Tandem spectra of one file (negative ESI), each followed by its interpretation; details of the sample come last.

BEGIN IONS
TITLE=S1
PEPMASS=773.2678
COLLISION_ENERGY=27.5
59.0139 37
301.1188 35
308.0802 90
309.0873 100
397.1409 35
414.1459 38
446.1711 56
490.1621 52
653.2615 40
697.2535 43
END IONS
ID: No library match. No confident formula. By mass alone: 59.0139 C2H3O2-.

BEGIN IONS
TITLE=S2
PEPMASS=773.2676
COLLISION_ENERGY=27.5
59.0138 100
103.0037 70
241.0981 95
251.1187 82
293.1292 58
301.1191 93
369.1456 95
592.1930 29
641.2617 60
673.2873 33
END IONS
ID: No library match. No confident formula. By mass alone: 103.0037 C3H3O4-, 59.0138 C2H3O2-.

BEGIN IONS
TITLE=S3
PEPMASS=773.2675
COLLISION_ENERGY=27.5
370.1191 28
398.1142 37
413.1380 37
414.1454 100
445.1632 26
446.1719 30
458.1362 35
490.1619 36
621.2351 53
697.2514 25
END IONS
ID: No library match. No confident formula.

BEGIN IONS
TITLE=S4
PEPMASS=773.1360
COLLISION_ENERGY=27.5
59.0137 4
133.0295 5 C8H5O2-
149.0247 3
151.0032 2
161.0244 5 C9H5O3-
285.0404 100 C15H9O6-
286.0439 8
311.0559 3
461.0722 35 C21H17O12-
462.0762 5
END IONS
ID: Likely formula C38H30O18 ([M-H]-, ion C38H29O18-). (p = 0.78).

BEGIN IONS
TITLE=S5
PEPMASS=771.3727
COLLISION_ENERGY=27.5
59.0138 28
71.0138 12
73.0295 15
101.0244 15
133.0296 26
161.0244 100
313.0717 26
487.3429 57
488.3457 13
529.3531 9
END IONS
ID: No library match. No confident formula. By mass alone: 101.0244 C4H5O3-, 73.0295 C3H5O2-, 71.0138 C3H3O2-, 59.0138 C2H3O2-.

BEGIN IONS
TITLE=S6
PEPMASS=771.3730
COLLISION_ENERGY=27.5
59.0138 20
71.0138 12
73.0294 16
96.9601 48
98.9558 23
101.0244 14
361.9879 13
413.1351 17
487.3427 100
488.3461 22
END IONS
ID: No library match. No confident formula. By mass alone: 101.0244 C4H5O3-, 73.0294 C3H5O2-, 71.0138 C3H3O2-, 59.0138 C2H3O2-.

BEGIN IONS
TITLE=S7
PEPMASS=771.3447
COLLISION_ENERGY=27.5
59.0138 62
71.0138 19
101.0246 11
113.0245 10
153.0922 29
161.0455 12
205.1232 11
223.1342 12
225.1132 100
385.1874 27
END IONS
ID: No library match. No confident formula. By mass alone: 113.0245 C5H5O3-, 101.0246 C4H5O3-, 71.0138 C3H3O2-, 59.0138 C2H3O2-.

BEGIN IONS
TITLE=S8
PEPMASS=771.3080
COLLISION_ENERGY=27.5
59.0138 48 C2H3O2-
109.0298 4
147.0451 4
147.0816 3
153.0192 4
225.1132 100 C12H17O4-
226.1168 6
269.0817 3
413.1087 7 C18H21O11-
END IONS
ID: Tentative composition C36H51O18-. (p = 0.87).

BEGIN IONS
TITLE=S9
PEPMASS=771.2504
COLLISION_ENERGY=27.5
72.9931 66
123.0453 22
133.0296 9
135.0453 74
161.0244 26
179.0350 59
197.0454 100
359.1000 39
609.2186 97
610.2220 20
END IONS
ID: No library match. No confident formula. By mass alone: 123.0453 C7H7O2-, 72.9931 C2HO3-.

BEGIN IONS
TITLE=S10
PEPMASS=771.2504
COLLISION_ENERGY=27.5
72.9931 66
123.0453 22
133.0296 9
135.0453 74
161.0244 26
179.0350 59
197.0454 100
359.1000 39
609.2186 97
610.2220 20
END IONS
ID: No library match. No confident formula. By mass alone: 123.0453 C7H7O2-, 72.9931 C2HO3-.

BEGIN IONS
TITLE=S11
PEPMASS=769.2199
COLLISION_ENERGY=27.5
73.0295 4
75.0088 10 C2H3O3-
87.0088 6 C3H3O3-
109.0295 2
117.0194 8 C4H5O4-
119.0503 44 C8H7O-
135.0300 41 C4H7O5-
163.0401 100 C9H7O3-
164.0433 5
281.0666 25 C13H13O7-
END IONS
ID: Likely formula C34H42O20 ([M-H]-, ion C34H41O20-). Class: Organooxygen compounds. (p = 0.87).

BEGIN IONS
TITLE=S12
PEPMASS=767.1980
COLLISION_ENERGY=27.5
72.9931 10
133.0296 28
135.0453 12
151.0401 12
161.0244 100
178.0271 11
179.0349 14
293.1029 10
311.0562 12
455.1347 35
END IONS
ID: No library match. No confident formula. By mass alone: 151.0401 C8H7O3-, 72.9931 C2HO3-.

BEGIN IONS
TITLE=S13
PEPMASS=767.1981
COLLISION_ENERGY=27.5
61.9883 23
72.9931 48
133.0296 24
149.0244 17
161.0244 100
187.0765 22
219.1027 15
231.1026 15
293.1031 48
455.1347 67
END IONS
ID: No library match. No confident formula. By mass alone: 149.0244 C8H5O3-, 72.9931 C2HO3-.

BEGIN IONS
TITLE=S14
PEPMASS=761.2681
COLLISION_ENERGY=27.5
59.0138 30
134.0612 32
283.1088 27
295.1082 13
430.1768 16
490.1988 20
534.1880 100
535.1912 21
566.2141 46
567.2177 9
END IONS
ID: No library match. No confident formula. By mass alone: 59.0138 C2H3O2-.

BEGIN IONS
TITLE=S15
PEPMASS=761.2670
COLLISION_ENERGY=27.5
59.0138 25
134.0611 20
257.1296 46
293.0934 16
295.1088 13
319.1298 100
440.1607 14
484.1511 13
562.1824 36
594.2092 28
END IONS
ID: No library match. No confident formula. By mass alone: 134.0611 C8H8NO-, 59.0138 C2H3O2-.

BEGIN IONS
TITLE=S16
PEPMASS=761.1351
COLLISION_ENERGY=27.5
72.9931 10 C2HO3-
88.9881 13 C2HO4-
133.0295 18 C8H5O2-
135.0453 21 C8H7O2-
161.0245 100 C9H5O3-
179.0352 15 C9H7O4-
197.0453 15 C9H9O5-
267.0663 8 C16H11O4-
311.0564 14 C17H11O6-
359.0774 44 C18H15O8-
END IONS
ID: Likely formula C37H30O18 ([M-H]-, ion C37H29O18-). (p = 0.75).

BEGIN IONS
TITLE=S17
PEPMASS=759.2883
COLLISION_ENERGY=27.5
59.0138 36 C2H3O2-
122.0612 20 C7H8NO-
134.0612 36 C8H8NO-
285.1247 20 C16H17N2O3-
293.0932 21 C17H13N2O3-
560.2028 25 C27H32N2O11-•
607.2552 26
639.2817 27
683.2720 100
684.2758 27
END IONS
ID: Likely formula C39H44N4O12 ([M-H]-, ion C39H43N4O12-). Class: Tetrapyrroles and derivatives. (p = 0.97).

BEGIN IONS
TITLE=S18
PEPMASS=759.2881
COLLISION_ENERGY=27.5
59.0138 40 C2H3O2-
134.0612 41 C8H8NO-
285.1244 22 C16H17N2O3-
293.0929 26
560.2036 35 C30H30N3O8-
592.2300 39 C31H34N3O9-
607.2563 27
639.2817 29
683.2717 100
684.2745 30
END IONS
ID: Likely formula C39H44N4O12 ([M-H]-, ion C39H43N4O12-). Class: Tetrapyrroles and derivatives. (p = 0.97).

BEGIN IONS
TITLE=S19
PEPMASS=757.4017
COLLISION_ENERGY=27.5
59.0138 26 C2H3O2-
61.9883 7
71.0138 9 C3H3O2-
161.0246 7 C9H5O3-
162.0686 100 C10H10O2-•
163.0740 8
177.0921 58 C11H13O2-
475.2914 36 C24H43O9-
493.3001 6
535.3127 9 C26H47O11-
END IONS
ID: Tentative composition C38H61O15-. (p = 0.69).

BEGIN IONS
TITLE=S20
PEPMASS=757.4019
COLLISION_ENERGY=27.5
59.0138 100 C2H3O2-
71.0138 66 C3H3O2-
85.0296 10 C4H5O2-
89.0245 90 C3H5O3-
101.0245 32 C4H5O3-
113.0246 28 C5H5O3-
119.0351 31 C4H7O4-
143.0354 10 C6H7O4-
161.0454 12 C6H9O5-
179.0561 53 C6H11O6-
END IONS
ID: Tentative composition C38H61O15-. (p = 0.76).

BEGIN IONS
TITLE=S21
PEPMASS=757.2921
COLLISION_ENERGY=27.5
59.0138 11 C2H3O2-
71.0138 9 C3H3O2-
75.0088 11 C2H3O3-
85.0295 10 C4H5O2-
99.0087 5 C4H3O3-
113.0244 12 C5H5O3-
121.0296 52 C7H5O2-
249.0615 34 C9H13O8-
371.0981 100 C16H19O10-
372.1023 11
END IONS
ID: Tentative composition C35H49O18-. (p = 0.64).

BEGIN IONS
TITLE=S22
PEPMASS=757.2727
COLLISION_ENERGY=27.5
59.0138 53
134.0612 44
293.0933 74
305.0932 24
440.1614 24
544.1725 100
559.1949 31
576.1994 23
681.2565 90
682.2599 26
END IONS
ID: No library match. No confident formula. By mass alone: 59.0138 C2H3O2-.

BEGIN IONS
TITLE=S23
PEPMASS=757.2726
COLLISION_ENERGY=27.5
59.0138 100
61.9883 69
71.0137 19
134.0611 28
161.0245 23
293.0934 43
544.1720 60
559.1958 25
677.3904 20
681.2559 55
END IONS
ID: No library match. Candidate ion formulas, none certain: C39H41N4O12- 0.11. By mass alone: 134.0611 C8H8NO-, 71.0137 C3H3O2-, 59.0138 C2H3O2-.

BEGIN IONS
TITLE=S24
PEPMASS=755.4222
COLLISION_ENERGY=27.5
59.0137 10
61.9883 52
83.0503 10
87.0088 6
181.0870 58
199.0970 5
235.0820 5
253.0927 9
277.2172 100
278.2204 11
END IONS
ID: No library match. No confident formula. By mass alone: 87.0088 C3H3O3-, 83.0503 C5H7O-, 59.0137 C2H3O2-.

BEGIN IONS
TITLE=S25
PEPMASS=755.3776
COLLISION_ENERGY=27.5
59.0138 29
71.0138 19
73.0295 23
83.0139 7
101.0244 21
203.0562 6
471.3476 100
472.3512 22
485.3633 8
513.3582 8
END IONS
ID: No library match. No confident formula. By mass alone: 101.0244 C4H5O3-, 83.0139 C4H3O2-, 73.0295 C3H5O2-, 71.0138 C3H3O2-, 59.0138 C2H3O2-.

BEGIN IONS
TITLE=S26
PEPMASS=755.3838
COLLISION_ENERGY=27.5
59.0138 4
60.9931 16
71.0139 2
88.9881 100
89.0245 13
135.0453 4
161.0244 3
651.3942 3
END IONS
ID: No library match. No confident formula. By mass alone: 89.0245 C3H5O3-.

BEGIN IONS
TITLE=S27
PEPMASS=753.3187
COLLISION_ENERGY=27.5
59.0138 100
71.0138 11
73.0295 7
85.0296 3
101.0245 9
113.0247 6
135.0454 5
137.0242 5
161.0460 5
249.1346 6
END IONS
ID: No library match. No confident formula. By mass alone: 113.0247 C5H5O3-, 101.0245 C4H5O3-, 73.0295 C3H5O2-, 71.0138 C3H3O2-, 59.0138 C2H3O2-.

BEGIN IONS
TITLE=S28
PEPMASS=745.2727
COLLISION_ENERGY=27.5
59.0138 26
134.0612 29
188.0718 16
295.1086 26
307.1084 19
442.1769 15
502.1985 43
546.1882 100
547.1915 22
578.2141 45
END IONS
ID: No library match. No confident formula. By mass alone: 59.0138 C2H3O2-.

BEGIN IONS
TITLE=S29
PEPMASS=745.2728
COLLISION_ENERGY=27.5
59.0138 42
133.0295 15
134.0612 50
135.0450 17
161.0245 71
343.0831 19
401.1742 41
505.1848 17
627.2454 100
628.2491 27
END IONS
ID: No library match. No confident formula. By mass alone: 59.0138 C2H3O2-.

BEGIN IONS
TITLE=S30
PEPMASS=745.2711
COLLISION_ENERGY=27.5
109.0296 100 C6H5O2-
135.0455 15 C8H7O2-
159.0453 28 C10H7O2-
179.0348 12 C9H7O4-
203.0349 23 C11H7O4-
269.0817 40 C16H13O4-
283.0613 21 C16H11O5-
311.0560 61 C17H11O6-
313.0715 27
357.0614 63 C18H13O8-
END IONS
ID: Tentative composition C37H45O16-. (p = 0.57).

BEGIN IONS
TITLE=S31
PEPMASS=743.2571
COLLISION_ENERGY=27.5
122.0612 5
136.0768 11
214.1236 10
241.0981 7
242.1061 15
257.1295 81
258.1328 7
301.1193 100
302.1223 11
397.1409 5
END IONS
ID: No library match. Candidate ion formulas, none certain: C38H39N4O12- 0.12. By mass alone: 136.0768 C8H10NO-, 122.0612 C7H8NO-.

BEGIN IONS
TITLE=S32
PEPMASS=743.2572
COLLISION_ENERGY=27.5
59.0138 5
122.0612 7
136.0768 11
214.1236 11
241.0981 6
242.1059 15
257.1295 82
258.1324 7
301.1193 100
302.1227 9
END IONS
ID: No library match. No confident formula. By mass alone: 136.0768 C8H10NO-, 122.0612 C7H8NO-, 59.0138 C2H3O2-.

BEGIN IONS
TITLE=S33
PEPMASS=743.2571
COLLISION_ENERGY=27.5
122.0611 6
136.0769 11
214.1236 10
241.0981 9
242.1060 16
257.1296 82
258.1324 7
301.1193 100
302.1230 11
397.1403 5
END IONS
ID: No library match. No confident formula. By mass alone: 136.0769 C8H10NO-, 122.0611 C7H8NO-.

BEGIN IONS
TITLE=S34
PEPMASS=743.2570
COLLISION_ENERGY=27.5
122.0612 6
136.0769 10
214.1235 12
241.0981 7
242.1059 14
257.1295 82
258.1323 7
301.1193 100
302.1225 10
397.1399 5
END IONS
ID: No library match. No confident formula. By mass alone: 136.0769 C8H10NO-, 122.0612 C7H8NO-.

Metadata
Study organism: Perilla frutescens
Mass spectrometer: Q Exactive
Title: Reference metabolome of Perilla frutescens, several tissues, redundant spectra removed
